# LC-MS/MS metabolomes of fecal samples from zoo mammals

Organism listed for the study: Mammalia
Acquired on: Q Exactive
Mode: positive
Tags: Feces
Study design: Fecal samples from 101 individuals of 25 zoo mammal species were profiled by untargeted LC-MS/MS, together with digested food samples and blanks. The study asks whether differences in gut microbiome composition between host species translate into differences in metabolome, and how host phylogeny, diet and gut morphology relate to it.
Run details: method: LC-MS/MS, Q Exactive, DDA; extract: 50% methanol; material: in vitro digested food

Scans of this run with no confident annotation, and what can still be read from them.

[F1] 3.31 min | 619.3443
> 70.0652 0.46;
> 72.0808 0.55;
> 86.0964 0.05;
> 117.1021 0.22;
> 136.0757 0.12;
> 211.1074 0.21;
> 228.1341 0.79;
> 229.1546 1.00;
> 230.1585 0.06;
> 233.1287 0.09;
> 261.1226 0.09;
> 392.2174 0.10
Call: [M+H]+ of C30H46N6O8; a weak lead is CCC(C)C(NC(=O)C(Cc1ccc(O)cc1)NC(=O)C(CCC(N)=O)NC(=O)C1CCCN1C(=O)C(N)C(C)C)C(=O)O or something close to it. Likely class: Polypeptides.
Assigned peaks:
70.0652 C4H8N+
72.0808 C4H10N+
86.0964 C5H12N+
117.1021 C5H13N2O+
136.0757 C8H10NO+
211.1074 C10H15N2O3+
228.1341 C10H18N3O3+
229.1546 C11H21N2O3+
233.1287 C13H17N2O2+
261.1226 C14H17N2O3+
392.2174 C20H30N3O5+

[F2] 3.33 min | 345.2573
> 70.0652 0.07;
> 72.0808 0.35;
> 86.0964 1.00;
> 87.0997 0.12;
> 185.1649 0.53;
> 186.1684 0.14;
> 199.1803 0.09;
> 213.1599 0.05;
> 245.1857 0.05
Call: By mass alone: 86.0964 C5H12N+, 72.0808 C4H10N+, 70.0652 C4H8N+. No formula scored well. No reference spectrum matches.

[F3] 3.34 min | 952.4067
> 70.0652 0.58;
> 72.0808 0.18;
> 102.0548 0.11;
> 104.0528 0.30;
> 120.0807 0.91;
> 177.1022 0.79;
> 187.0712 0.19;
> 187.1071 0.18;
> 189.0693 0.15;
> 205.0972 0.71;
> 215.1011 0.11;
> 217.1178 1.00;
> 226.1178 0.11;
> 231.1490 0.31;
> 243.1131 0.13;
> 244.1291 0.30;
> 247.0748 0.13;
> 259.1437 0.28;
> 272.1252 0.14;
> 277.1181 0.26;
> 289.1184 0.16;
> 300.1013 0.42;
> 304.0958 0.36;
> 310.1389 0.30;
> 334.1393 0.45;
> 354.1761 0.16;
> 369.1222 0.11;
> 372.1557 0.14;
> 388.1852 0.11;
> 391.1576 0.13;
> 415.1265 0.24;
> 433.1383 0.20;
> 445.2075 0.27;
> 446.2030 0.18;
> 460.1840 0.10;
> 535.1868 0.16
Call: Ion formula probably C41H62N9O15S+.
Assigned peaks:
70.0652 C4H8N+
72.0808 C4H10N+
102.0548 C4H8NO2+
104.0528 C4H10NS+
120.0807 C8H10N+
177.1022 C10H13N2O+
187.0712 C7H11N2O4+
187.1071 C8H15N2O3+
215.1011 C7H13N5O3+•
217.1178 C9H17N2O4+
226.1178 C10H16N3O3+
231.1490 C14H19N2O+
310.1389 C14H20N3O5+

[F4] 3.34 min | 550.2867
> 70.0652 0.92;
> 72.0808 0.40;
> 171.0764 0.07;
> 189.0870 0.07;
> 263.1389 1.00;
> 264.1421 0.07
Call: The ion is C26H40N5O8+. Likely class: Polypeptides. A better scan would help confirm this.
Assigned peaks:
70.0652 C4H8N+
72.0808 C4H10N+
171.0764 C7H11N2O3+
189.0870 C7H13N2O4+
263.1389 C14H19N2O3+

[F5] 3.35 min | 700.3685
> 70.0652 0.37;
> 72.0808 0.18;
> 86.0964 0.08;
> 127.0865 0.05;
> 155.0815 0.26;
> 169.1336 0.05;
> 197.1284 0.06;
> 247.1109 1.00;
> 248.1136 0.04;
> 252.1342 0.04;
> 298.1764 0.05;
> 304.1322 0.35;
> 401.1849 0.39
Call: Likely formula C31H53N7O9S ([M+H]+, ion C31H54N7O9S+).
Structure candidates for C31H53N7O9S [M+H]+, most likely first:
16% CSCCC(NC(=O)C1CCCN1C(=O)CNC(=O)C1CCCN1C(=O)C(NC(=O)C(NC(=O)C(N)C(C)C)C(C)O)C(C)C)C(=O)O (in silico)
84% other
Assigned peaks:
70.0652 C4H8N+
72.0808 C4H10N+
86.0964 C5H12N+
127.0865 C6H11N2O+
155.0815 C7H11N2O2+
169.1336 C9H17N2O+
197.1284 C10H17N2O2+
252.1342 C12H18N3O3+

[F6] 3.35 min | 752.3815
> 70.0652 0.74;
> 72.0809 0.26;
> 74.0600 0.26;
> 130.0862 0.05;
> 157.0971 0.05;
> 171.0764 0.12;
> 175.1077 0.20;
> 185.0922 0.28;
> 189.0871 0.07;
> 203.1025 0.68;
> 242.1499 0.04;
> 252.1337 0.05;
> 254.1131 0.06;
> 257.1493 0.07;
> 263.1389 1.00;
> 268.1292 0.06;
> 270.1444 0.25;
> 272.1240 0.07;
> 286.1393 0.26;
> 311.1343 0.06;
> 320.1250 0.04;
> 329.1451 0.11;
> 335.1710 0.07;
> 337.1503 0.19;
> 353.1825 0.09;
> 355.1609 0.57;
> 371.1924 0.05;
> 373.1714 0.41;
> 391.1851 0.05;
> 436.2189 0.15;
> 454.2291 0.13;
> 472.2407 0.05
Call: By mass alone: 171.0764 C7H11N2O3+, 157.0971 C7H13N2O2+, 130.0862 C6H12NO2+, 74.0600 C3H8NO+, 72.0809 C4H10N+, 70.0652 C4H8N+. Ranked ion formulas (unconfirmed): C33H58N3O16+ (100% of fragment height). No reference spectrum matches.

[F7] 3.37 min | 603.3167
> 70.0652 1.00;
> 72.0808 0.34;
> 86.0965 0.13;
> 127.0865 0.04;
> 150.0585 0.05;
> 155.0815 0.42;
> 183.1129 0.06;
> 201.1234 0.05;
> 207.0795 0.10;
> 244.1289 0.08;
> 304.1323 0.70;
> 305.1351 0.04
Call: Ion formula probably C26H47N6O8S+. Another ion of the same compound would help confirm this.
Assigned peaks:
70.0652 C4H8N+
72.0808 C4H10N+
86.0965 C5H12N+
127.0865 C6H11N2O+
150.0585 C5H12NO2S+
155.0815 C7H11N2O2+
183.1129 C9H15N2O2+
201.1234 C9H17N2O3+
244.1289 C10H18N3O4+

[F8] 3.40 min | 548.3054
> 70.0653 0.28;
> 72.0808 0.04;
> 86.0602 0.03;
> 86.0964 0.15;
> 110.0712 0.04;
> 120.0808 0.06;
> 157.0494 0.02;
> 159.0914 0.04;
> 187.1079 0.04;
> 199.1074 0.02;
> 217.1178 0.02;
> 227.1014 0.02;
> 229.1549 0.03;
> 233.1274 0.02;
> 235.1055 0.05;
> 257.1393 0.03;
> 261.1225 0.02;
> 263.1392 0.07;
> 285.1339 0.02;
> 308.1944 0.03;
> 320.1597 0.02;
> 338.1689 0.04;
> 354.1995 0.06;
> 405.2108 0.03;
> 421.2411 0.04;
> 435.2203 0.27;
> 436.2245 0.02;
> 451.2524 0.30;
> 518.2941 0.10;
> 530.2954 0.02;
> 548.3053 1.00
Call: [M+Na]+ of C25H43N5O7; a weak lead is CCC(C)C(NC(=O)C(CO)NC(=O)C(N)CC(C)C)C(=O)N1CCCC1C(=O)N1CCCC1C(=O)O or something close to it. Likely class: Polypeptides.
Structure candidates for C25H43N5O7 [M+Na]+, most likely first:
36% CCC(C)C(NC(=O)C(CO)NC(=O)C(N)CC(C)C)C(=O)N1CCCC1C(=O)N1CCCC1C(=O)O
4% CCC(C)C(N)C(=O)NC(CO)C(=O)NC(CC(C)C)C(=O)N1CCCC1C(=O)N1CCCC1C(=O)O (in silico)
3% CCC(C)C(N)C(=O)NC(CO)C(=O)NC(C(=O)N1CCCC1C(=O)N1CCCC1C(=O)O)C(C)CC (in silico)
3% CC(C)CC(N)C(=O)NC(CO)C(=O)NC(CC(C)C)C(=O)N1CCCC1C(=O)N1CCCC1C(=O)O (in silico)
54% other
Assigned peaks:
70.0653 C4H8N+
72.0808 C4H10N+
86.0602 C4H8NO+
86.0964 C5H12N+
110.0712 C5H8N3+
120.0808 C8H10N+
157.0494 C7H9O4+
159.0914 C10H11N2+
187.1079 C8H15N2O3+
199.1074 C9H15N2O3+
217.1178 C9H17N2O4+
229.1549 C11H21N2O3+
235.1055 C10H16N2NaO3+
257.1393 C14H17N4O+
261.1225 C14H17N2O3+
263.1392 C14H19N2O3+
308.1944 C14H27N3NaO3+
320.1597 C16H22N3O4+
338.1689 C14H25N3NaO5+
405.2108 C18H30N4NaO5+
421.2411 C19H34N4NaO5+
435.2203 C19H32N4NaO6+
451.2524 C20H36N4NaO6+
518.2941 C24H41N5NaO6+
530.2954 C25H41N5NaO6+
548.3053 precursor

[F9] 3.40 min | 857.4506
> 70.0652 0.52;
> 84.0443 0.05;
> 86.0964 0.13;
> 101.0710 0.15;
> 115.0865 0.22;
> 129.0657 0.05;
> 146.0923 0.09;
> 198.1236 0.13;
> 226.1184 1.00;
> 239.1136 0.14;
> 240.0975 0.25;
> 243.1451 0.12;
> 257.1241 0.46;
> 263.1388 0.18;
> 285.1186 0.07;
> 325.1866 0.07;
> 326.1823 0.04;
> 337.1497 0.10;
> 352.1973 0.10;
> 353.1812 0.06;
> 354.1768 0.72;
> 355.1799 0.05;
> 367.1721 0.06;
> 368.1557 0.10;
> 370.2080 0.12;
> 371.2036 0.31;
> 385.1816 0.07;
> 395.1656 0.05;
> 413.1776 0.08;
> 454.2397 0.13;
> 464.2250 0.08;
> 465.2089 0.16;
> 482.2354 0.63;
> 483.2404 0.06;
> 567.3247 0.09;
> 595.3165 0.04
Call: By mass alone: 146.0923 C5H12N3O2+, 129.0657 C5H9N2O2+, 115.0865 C5H11N2O+, 101.0710 C4H9N2O+, 86.0964 C5H12N+, 84.0443 C4H6NO+, 70.0652 C4H8N+. No formula scored well. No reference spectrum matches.

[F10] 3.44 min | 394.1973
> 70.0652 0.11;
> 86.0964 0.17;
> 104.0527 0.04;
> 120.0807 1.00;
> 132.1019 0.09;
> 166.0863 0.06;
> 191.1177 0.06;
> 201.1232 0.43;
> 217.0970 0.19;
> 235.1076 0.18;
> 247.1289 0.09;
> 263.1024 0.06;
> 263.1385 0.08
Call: Likely formula C19H27N3O6 ([M+H]+, ion C19H28N3O6+). Likely class: Polypeptides.
Structure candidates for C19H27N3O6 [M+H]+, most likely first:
19% Phe-Asp-Ile, CCC(C)C(NC(=O)C(CC(=O)O)NC(=O)C(N)Cc1ccccc1)C(=O)O
13% Phe-Asp-Leu, CC(C)CC(NC(=O)C(CC(=O)O)NC(=O)C(N)Cc1ccccc1)C(=O)O
68% other
Assigned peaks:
70.0652 C4H8N+
86.0964 C5H12N+
120.0807 C8H10N+
132.1019 C6H14NO2+
166.0863 C9H12NO2+
191.1177 C11H15N2O+
201.1232 C9H17N2O3+
217.0970 C12H13N2O2+
235.1076 C12H15N2O3+
247.1289 C10H19N2O5+
263.1024 C13H15N2O4+
263.1385 C14H19N2O3+

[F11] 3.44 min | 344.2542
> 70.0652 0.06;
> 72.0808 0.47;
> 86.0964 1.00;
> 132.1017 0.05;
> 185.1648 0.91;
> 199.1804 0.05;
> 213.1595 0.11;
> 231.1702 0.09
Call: [M+H]+ of C17H33N3O4; a weak lead is Val-Leu-Ile, CCC(C)C(NC(=O)C(CC(C)C)NC(=O)C(N)C(C)C)C(=O)O or something close to it. Likely class: Polypeptides.
Structure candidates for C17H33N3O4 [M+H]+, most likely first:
6% Val-Ile-Ile, CCC(C)C(NC(=O)C(NC(=O)C(N)C(C)C)C(C)CC)C(=O)O
4% Val-Ile-Leu, CCC(C)C(NC(=O)C(N)C(C)C)C(=O)NC(CC(C)C)C(=O)O
3% Val-Leu-Ile, CCC(C)C(NC(=O)C(CC(C)C)NC(=O)C(N)C(C)C)C(=O)O
87% other
Assigned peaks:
70.0652 C4H8N+
72.0808 C4H10N+
86.0964 C5H12N+
132.1017 C6H14NO2+
185.1648 C10H21N2O+
199.1804 C11H23N2O+
213.1595 C11H21N2O2+
231.1702 C11H23N2O3+

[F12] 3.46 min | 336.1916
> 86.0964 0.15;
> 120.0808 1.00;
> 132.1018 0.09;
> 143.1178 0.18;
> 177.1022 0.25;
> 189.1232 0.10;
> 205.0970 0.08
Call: [M+H]+ of C17H25N3O4; a weak lead is Gly-Leu-Phe, CC(C)CC(NC(=O)CN)C(=O)NC(Cc1ccccc1)C(=O)O or something close to it.
Structure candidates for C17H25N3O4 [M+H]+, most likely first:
29% Gly-Leu-Phe, CC(C)CC(NC(=O)CN)C(=O)NC(Cc1ccccc1)C(=O)O
5% Gly-Phe-Leu, CC(C)CC(NC(=O)C(Cc1ccccc1)NC(=O)CN)C(=O)O
5% Gly-Phe-Ile, CCC(C)C(NC(=O)C(Cc1ccccc1)NC(=O)CN)C(=O)O
5% Gly-Ile-Phe, CCC(C)C(NC(=O)CN)C(=O)NC(Cc1ccccc1)C(=O)O
56% other
Assigned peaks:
86.0964 C5H12N+
120.0808 C8H10N+
132.1018 C6H14NO2+
143.1178 C7H15N2O+
177.1022 C10H13N2O+
189.1232 C8H17N2O3+
205.0970 C11H13N2O2+

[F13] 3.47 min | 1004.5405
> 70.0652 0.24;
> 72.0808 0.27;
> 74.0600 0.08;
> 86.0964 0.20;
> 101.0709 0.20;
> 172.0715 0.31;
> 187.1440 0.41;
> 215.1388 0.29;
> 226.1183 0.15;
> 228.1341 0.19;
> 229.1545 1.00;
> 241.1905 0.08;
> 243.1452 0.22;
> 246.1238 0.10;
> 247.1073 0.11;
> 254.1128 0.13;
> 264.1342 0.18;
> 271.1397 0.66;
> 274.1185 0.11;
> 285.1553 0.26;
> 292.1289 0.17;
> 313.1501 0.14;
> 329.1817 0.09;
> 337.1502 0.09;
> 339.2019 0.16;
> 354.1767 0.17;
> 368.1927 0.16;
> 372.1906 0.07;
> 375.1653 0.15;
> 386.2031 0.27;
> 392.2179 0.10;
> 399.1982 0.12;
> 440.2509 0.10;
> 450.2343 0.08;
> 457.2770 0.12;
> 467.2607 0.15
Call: Ion formula probably C46H74N11O14+. Likely class: Polypeptides.
Assigned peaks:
70.0652 C4H8N+
72.0808 C4H10N+
74.0600 C3H8NO+
86.0964 C5H12N+
101.0709 C4H9N2O+
172.0715 C6H10N3O3+
187.1440 C9H19N2O2+
215.1388 C10H19N2O3+
226.1183 C10H16N3O3+
228.1341 C10H18N3O3+
229.1545 C11H21N2O3+
241.1905 C13H25N2O2+
243.1452 C10H19N4O3+
246.1238 C13H16N3O2+
247.1073 C13H15N2O3+
254.1128 C11H16N3O4+
264.1342 C13H18N3O3+
271.1397 C11H19N4O4+
274.1185 C14H16N3O3+
292.1289 C14H18N3O4+
372.1906 C20H26N3O4+

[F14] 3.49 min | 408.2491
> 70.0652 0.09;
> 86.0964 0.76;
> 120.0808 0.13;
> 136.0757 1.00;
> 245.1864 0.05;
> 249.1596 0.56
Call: [M+H]+ of C21H33N3O5; a weak lead is Tyr-Leu-Ile, CCC(C)C(NC(=O)C(CC(C)C)NC(=O)C(N)Cc1ccc(O)cc1)C(=O)O or something close to it.
Structure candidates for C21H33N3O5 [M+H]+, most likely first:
4% Tyr-Leu-Leu, CC(C)CC(NC(=O)C(CC(C)C)NC(=O)C(N)Cc1ccc(O)cc1)C(=O)O
4% Tyr-Leu-Ile, CCC(C)C(NC(=O)C(CC(C)C)NC(=O)C(N)Cc1ccc(O)cc1)C(=O)O
3% Neurotensin 11-13, CCC(C)C(NC(=O)C(N)Cc1ccc(O)cc1)C(=O)NC(CC(C)C)C(=O)O
3% Leu-Tyr-Ile, CCC(C)C(NC(=O)C(Cc1ccc(O)cc1)NC(=O)C(N)CC(C)C)C(=O)O
86% other
Assigned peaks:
70.0652 C4H8N+
86.0964 C5H12N+
120.0808 C8H10N+
136.0757 C8H10NO+
245.1864 C12H25N2O3+
249.1596 C14H21N2O2+

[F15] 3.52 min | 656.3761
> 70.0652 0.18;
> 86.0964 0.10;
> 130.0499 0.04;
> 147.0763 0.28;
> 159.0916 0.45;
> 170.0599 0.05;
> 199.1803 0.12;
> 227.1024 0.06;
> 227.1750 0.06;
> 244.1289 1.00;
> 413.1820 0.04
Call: [M+H]+ of C33H49N7O7; a weak lead is CCC(C)C(N)C(=O)NC(CC(C)C)C(=O)NC(Cc1c[nH]c2ccccc12)C(=O)N1CCCC1C(=O)NC(CCC(N)=O)C(=O)O or something close to it. Likely class: Polypeptides.
Structure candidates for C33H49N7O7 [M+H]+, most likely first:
20% CCC(C)C(N)C(=O)NC(CC(C)C)C(=O)NC(Cc1c[nH]c2ccccc12)C(=O)N1CCCC1C(=O)NC(CCC(N)=O)C(=O)O
3% CCC(C)C(N)C(=O)NC(C(=O)NC(Cc1c[nH]c2ccccc12)C(=O)N1CCCC1C(=O)NC(CCC(N)=O)C(=O)O)C(C)CC (in silico)
77% other
Assigned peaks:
70.0652 C4H8N+
86.0964 C5H12N+
130.0499 C5H8NO3+
147.0763 C5H11N2O3+
159.0916 C10H11N2+
170.0599 C11H8NO+
199.1803 C11H23N2O+
227.1024 C10H15N2O4+
227.1750 C12H23N2O2+
244.1289 C10H18N3O4+
413.1820 C21H25N4O5+

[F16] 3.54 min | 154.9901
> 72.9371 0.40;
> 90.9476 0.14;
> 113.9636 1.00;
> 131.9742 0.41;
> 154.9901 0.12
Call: Reads as inorganic or metal-containing ion.
